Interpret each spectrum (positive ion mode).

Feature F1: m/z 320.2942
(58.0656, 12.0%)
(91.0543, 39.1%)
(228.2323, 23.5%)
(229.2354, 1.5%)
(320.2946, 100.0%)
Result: Ion C21H38NO+, likely [M]+ of C21H38NO; structure open. Class: Benzene and substituted derivatives. RT 4.4 min.
Fragment ions: 58.0656 C3H8N+; 91.0543 C7H7+; 228.2323 C14H30NO+ (loss of C7H8); 320.2946 C21H38NO+ precursor
Structure candidates for C21H38NO [M]+, most likely first: benzyl-(2-hydroxydodecyl)-dimethylazanium, CCCCCCCCCCC(O)C[N+](C)(C)Cc1ccccc1 30%; benzyl-(11-hydroxydodecyl)-dimethylazanium, CC(O)CCCCCCCCCC[N+](C)(C)Cc1ccccc1 11%; benzyl-(12-hydroxydodecyl)-dimethylazanium, C[N+](C)(CCCCCCCCCCCCO)Cc1ccccc1 4%; benzyl-(7-hydroxydodecyl)-dimethylazanium, CCCCCC(O)CCCCCC[N+](C)(C)Cc1ccccc1 4%; something else 51%

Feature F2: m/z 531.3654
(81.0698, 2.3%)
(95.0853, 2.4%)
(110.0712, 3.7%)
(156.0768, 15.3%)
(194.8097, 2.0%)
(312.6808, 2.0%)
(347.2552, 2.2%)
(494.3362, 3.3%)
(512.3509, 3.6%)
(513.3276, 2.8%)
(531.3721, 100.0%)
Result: Fragments with one fitting formula: 156.0768 C6H10N3O2+, 110.0712 C5H8N3+, 95.0853 C7H11+, 81.0698 C6H9+. Possible markers: 110.0712 (histidine immonium). No confident formula. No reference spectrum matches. RT 4.4 min.

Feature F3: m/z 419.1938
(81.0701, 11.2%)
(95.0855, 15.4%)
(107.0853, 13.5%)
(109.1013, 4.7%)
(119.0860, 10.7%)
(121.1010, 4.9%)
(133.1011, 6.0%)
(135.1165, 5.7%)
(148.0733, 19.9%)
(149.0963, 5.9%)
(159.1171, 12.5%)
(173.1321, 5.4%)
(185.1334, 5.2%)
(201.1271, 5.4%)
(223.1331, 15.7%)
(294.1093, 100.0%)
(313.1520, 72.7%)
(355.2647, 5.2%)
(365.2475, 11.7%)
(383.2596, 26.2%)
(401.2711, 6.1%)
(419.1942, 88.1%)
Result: Fragments with one fitting formula: 173.1321 C13H17+, 159.1171 C12H15+, 149.0963 C10H13O+, 135.1165 C10H15+, 133.1011 C10H13+, 119.0860 C9H11+, 107.0853 C8H11+, 95.0855 C7H11+, 81.0701 C6H9+. No confident formula. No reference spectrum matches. RT 4.5 min.

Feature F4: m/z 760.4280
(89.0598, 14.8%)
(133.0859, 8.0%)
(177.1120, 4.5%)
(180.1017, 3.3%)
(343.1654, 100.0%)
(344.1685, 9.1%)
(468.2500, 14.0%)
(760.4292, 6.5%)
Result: Fragments with one fitting formula: 133.0859 C6H13O3+, 89.0598 C4H9O2+. No confident formula. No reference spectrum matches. RT 4.5 min.

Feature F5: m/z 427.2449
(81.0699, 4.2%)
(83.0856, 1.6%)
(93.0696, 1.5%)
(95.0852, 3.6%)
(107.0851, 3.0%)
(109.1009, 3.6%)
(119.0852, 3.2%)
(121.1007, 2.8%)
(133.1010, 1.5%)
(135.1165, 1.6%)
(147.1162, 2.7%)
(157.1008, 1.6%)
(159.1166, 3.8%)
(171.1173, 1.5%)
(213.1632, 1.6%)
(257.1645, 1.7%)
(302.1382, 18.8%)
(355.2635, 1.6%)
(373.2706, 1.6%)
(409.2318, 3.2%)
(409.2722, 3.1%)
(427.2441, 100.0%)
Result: Tentative composition C24H36NaO5+. RT 4.5 min.
Fragment ions: 81.0699 C6H9+; 83.0856 C6H11+; 93.0696 C7H9+; 95.0852 C7H11+; 107.0851 C8H11+; 109.1009 C8H13+; 119.0852 C9H11+; 121.1007 C9H13+; 133.1010 C10H13+; 135.1165 C10H15+; 147.1162 C11H15+; 157.1008 C12H13+; 159.1166 C12H15+; 171.1173 C13H15+; 213.1632 C16H21+; 427.2441 C24H36NaO5+ precursor

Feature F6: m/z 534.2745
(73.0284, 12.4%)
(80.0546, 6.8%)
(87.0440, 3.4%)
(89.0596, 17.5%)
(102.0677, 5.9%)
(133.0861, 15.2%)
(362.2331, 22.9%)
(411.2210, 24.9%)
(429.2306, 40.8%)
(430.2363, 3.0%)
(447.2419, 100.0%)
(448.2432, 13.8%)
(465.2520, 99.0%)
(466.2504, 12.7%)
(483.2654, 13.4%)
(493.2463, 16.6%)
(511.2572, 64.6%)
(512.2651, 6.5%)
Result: Fragments with one fitting formula: 133.0861 C6H13O3+, 89.0596 C4H9O2+, 73.0284 C3H5O2+. Possible markers: 133.0861 (polyethylene glycol unit), 89.0596 (polyethylene glycol unit). No confident formula. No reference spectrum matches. RT 4.5 min.

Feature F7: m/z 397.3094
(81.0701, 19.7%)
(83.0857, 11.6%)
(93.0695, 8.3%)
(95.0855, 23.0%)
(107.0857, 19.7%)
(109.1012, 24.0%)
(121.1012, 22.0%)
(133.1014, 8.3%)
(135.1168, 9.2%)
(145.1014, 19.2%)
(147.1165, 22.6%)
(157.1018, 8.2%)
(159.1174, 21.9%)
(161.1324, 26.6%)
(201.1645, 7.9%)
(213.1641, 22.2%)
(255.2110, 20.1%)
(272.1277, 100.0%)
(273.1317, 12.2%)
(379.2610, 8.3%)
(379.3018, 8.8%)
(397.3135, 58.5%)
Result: Fragments with one fitting formula: 161.1324 C12H17+, 159.1174 C12H15+, 157.1018 C12H13+, 147.1165 C11H15+, 145.1014 C11H13+, 135.1168 C10H15+, 133.1014 C10H13+, 121.1012 C9H13+, 109.1012 C8H13+, 107.0857 C8H11+, 95.0855 C7H11+, 93.0695 C7H9+, 83.0857 C6H11+, 81.0701 C6H9+. No confident formula. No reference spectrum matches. RT 4.7 min.

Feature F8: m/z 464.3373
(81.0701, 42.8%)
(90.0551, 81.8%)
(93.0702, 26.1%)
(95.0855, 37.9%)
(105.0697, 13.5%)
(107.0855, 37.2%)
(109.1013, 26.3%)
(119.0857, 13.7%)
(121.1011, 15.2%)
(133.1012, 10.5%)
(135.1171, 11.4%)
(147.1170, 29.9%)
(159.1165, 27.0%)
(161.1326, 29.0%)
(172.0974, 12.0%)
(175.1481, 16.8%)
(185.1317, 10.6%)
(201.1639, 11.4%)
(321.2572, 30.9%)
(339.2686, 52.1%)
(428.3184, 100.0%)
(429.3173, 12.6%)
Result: Composition C27H46NO5+; not identified further. RT 4.7 min.
Fragment ions: 81.0701 C6H9+; 90.0551 C3H8NO2+; 93.0702 C7H9+; 95.0855 C7H11+; 105.0697 C8H9+; 107.0855 C8H11+; 109.1013 C8H13+; 119.0857 C9H11+; 121.1011 C9H13+; 133.1012 C10H13+; 135.1171 C10H15+; 147.1170 C11H15+; 159.1165 C12H15+; 161.1326 C12H17+; 172.0974 C8H14NO3+; 175.1481 C13H19+; 185.1317 C14H17+; 201.1639 C15H21+; 321.2572 C24H33+; 339.2686 C24H35O+

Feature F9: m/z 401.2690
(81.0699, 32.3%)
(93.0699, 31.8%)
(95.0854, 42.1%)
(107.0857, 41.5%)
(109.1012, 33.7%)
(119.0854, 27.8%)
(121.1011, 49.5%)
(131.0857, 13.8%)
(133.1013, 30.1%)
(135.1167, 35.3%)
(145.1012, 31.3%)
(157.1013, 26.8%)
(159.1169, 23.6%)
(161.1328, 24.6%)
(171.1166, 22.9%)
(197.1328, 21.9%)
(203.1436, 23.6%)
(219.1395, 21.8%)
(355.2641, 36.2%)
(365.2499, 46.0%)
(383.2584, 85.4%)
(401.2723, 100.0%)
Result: Losses from the precursor: H2O to 383.2584, CH2O2 to 355.2641. Fragments with one fitting formula: 171.1166 C13H15+, 161.1328 C12H17+, 159.1169 C12H15+, 157.1013 C12H13+, 145.1012 C11H13+, 135.1167 C10H15+, 133.1013 C10H13+, 131.0857 C10H11+, 121.1011 C9H13+, 119.0854 C9H11+, 109.1012 C8H13+, 107.0857 C8H11+, 95.0854 C7H11+, 93.0699 C7H9+, 81.0699 C6H9+. No confident formula. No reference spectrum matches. RT 4.8 min.

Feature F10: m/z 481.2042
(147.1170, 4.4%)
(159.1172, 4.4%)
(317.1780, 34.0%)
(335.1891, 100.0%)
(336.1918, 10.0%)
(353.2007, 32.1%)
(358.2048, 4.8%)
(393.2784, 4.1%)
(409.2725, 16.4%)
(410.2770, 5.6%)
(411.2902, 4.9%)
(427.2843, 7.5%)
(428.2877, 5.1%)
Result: Tentative composition C22H34NaO10+. This spectrum alone may not be enough to confirm it. RT 4.8 min.

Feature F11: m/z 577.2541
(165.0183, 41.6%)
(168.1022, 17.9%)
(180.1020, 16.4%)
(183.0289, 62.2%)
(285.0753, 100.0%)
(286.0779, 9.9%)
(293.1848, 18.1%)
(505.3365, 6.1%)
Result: Candidate ion formulas, none certain: C32H37N2O8+ (88% of fragment height). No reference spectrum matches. RT 4.9 min.

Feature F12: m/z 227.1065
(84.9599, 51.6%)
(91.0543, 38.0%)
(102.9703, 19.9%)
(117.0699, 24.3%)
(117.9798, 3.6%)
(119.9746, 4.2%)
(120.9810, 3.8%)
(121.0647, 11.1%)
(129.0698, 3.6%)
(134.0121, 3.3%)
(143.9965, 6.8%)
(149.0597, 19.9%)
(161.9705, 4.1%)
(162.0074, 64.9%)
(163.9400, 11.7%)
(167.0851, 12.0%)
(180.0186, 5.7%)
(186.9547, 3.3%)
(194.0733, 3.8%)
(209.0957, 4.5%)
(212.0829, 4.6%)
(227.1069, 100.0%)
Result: Composition C15H15O2+; not identified further. RT 5.0 min.

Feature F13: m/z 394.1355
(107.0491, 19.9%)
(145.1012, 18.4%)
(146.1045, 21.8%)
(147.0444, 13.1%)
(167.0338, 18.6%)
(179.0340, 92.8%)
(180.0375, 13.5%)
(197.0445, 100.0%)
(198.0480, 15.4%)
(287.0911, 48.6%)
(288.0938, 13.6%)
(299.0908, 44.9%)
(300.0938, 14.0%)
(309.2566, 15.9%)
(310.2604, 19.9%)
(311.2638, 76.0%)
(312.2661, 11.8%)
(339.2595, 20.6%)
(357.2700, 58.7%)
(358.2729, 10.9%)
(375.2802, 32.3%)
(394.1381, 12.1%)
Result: Fragments with one fitting formula: 145.1012 C11H13+, 107.0491 C7H7O+. No confident formula. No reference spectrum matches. RT 5.4 min.

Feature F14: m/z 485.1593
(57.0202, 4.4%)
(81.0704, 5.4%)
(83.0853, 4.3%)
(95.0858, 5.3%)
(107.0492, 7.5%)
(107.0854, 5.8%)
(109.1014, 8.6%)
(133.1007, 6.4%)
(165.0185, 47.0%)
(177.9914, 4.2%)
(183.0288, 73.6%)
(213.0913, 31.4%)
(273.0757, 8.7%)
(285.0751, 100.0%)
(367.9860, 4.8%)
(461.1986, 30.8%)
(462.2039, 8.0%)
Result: Tentative composition C29H25O7+. RT 5.4 min.
Fragment ions: 81.0704 C6H9+; 83.0853 C6H11+; 95.0858 C7H11+; 107.0492 C7H7O+; 107.0854 C8H11+; 109.1014 C8H13+; 133.1007 C10H13+; 165.0185 C8H5O4+; 183.0288 C8H7O5+; 213.0913 C14H13O2+; 273.0757 C15H13O5+; 285.0751 C16H13O5+

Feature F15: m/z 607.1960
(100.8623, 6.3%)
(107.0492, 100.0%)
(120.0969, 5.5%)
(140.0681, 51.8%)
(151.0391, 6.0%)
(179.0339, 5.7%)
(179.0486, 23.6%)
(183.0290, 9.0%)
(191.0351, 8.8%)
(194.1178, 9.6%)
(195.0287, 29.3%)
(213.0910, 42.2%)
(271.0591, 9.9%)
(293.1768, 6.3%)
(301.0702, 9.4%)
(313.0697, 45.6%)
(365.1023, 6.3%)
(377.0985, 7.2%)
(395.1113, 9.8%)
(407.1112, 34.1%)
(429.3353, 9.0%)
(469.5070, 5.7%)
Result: Ion C36H31O9+, likely [M+H]+ of C36H30O9; structure open. RT 5.5 min.
Fragment ions: 107.0492 C7H7O+; 151.0391 C8H7O3+; 179.0339 C9H7O4+; 179.0486 C13H7O+; 183.0290 C8H7O5+; 195.0287 C9H7O5+; 213.0910 C14H13O2+; 271.0591 C15H11O5+; 301.0702 C16H13O6+; 313.0697 C17H13O6+; 365.1023 C21H17O6+; 395.1113 C22H19O7+; 407.1112 C23H19O7+

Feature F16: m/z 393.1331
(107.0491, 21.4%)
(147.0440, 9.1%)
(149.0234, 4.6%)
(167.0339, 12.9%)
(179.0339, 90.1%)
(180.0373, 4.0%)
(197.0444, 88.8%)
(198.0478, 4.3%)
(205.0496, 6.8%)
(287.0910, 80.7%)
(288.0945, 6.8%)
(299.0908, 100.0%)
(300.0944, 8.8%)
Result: [M+H]+ of C23H20O6; a weak lead is methylphelligrin A, COc1cc2c(c(O)c1Cc1ccccc1O)C(=O)CC(c1ccc(O)cc1)O2 or something close to it. Class: Diarylheptanoids. RT 5.5 min.
Fragment ions: 107.0491 C7H7O+; 147.0440 C9H7O2+; 149.0234 C8H5O3+; 167.0339 C8H7O4+; 179.0339 C9H7O4+; 197.0444 C9H9O5+; 205.0496 C11H9O4+; 287.0910 C16H15O5+; 299.0908 C17H15O5+ (loss of C6H6O)
Structure candidates for C23H20O6 [M+H]+, most likely first: COc1cc(O)c(Cc2ccccc2O)c(O)c1C(=O)C=Cc1ccc(O)cc1 17%; methylphelligrin A, COc1cc2c(c(O)c1Cc1ccccc1O)C(=O)CC(c1ccc(O)cc1)O2 14%; Methylphelligrin B, COc1cc(O)c2c(c1Cc1ccccc1O)OC(c1ccc(O)cc1)CC2=O 11%; COc1cc(O)c(Cc2ccccc2O)c2c1C(=O)CC(c1ccc(O)cc1)O2 (in silico) 10%; something else 48%

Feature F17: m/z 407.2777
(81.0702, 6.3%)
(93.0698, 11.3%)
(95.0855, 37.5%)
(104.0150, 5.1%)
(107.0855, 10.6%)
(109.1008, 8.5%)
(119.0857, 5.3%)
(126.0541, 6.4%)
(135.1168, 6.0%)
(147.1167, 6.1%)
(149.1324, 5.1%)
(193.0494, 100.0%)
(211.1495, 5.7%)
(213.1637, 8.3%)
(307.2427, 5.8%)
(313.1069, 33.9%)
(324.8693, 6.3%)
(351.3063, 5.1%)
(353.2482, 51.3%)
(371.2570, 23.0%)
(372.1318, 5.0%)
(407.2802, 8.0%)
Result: [M+H]+ of C24H38O5; a weak lead is CC(CCC(=O)O)C1CCC2C3C(=O)C(O)C4CC(O)CCC4(C)C3CCC12C or something close to it. A better scan would help confirm this. RT 5.6 min.
Fragment ions: 81.0702 C6H9+; 93.0698 C7H9+; 95.0855 C7H11+; 107.0855 C8H11+; 109.1008 C8H13+; 119.0857 C9H11+; 135.1168 C10H15+; 147.1167 C11H15+; 149.1324 C11H17+; 193.0494 C10H9O4+; 213.1637 C16H21+; 307.2427 C23H31+; 353.2482 C24H33O2+ (loss of 3 H2O); 371.2570 C24H35O3+ (loss of 2 H2O); 407.2802 C24H39O5+ precursor

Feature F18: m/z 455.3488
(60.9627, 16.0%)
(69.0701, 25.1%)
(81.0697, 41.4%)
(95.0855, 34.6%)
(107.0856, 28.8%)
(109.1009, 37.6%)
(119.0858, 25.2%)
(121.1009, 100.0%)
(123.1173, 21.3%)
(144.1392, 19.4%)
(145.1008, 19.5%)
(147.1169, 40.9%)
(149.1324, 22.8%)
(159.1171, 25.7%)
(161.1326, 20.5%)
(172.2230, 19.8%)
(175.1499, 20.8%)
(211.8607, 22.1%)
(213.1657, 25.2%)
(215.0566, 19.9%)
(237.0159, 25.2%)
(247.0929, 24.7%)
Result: Fragments with one fitting formula: 161.1326 C12H17+, 159.1171 C12H15+, 149.1324 C11H17+, 147.1169 C11H15+, 145.1008 C11H13+, 123.1173 C9H15+, 121.1009 C9H13+, 119.0858 C9H11+, 109.1009 C8H13+, 107.0856 C8H11+, 95.0855 C7H11+, 81.0697 C6H9+, 69.0701 C5H9+. No confident formula. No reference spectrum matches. RT 5.7 min.

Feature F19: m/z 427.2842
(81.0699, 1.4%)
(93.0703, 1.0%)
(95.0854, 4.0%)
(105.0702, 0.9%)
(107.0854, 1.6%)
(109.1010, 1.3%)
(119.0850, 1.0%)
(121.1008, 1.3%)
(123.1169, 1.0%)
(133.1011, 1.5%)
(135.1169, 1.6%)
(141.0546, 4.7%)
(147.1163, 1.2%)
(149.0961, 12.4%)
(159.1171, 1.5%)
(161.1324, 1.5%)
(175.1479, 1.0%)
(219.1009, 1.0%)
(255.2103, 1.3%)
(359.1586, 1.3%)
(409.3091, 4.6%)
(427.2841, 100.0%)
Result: Tentative composition C27H39O4+. RT 6.0 min.
Fragment ions: 81.0699 C6H9+; 93.0703 C7H9+; 95.0854 C7H11+; 105.0702 C8H9+; 107.0854 C8H11+; 109.1010 C8H13+; 119.0850 C9H11+; 121.1008 C9H13+; 123.1169 C9H15+; 133.1011 C10H13+; 135.1169 C10H15+; 141.0546 C7H9O3+; 147.1163 C11H15+; 149.0961 C10H13O+; 159.1171 C12H15+; 161.1324 C12H17+; 175.1479 C13H19+; 219.1009 C13H15O3+; 255.2103 C19H27+; 427.2841 C27H39O4+ precursor

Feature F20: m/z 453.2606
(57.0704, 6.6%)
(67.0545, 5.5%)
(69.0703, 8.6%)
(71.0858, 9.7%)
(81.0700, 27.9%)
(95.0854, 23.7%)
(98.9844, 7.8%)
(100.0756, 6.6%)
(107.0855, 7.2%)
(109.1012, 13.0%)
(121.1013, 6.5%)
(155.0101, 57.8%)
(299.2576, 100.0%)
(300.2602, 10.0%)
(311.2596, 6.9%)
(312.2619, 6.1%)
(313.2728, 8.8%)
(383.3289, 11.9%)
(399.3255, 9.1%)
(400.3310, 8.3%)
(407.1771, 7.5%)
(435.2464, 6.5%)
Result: Tentatively the lipid LPG 15:0 (C21H43O9P, [M+H-H2O]+). RT 6.0 min.
Fragment ions: 57.0704 C4H9+; 67.0545 C5H7+; 69.0703 C5H9+; 71.0858 C5H11+; 81.0700 C6H9+; 95.0854 C7H11+; 98.9844 H4O4P+; 107.0855 C8H11+; 109.1012 C8H13+; 121.1013 C9H13+; 155.0101 C3H8O5P+; 299.2576 C18H35O3+; 311.2596 C19H35O3+; 313.2728 C19H37O3+

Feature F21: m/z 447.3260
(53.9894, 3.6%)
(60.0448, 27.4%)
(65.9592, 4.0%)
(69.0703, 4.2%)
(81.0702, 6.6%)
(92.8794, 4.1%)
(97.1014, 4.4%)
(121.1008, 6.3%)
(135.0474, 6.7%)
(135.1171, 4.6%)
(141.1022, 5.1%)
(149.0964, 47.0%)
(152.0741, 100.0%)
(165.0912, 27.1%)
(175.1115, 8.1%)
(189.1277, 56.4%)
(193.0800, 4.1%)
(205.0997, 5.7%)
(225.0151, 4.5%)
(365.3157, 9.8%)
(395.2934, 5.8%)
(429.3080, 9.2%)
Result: Fragments with one fitting formula: 149.0964 C10H13O+, 141.1022 C7H13N2O+, 121.1008 C9H13+, 81.0702 C6H9+, 60.0448 C2H6NO+. No confident formula. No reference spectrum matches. RT 6.2 min.

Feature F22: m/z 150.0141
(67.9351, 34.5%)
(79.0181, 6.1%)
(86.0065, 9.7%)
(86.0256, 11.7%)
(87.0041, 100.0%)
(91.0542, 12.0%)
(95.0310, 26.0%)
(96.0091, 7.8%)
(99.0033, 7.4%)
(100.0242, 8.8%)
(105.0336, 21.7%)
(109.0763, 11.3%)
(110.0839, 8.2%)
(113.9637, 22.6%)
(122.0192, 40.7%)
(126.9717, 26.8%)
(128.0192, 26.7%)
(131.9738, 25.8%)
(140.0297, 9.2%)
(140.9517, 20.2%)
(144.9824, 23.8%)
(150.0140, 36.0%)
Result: Losses from the precursor: CO to 122.0192. Fragments with one fitting formula: 79.0181 C5H3O+. No confident formula. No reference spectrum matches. RT 6.3 min.

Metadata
Species: Rattus norvegicus
Acquired on: maXis
Method: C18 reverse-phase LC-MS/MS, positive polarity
Material: feces
Study: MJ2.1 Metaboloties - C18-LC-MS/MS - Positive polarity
Keywords: MJ2.1 metabolites
Repository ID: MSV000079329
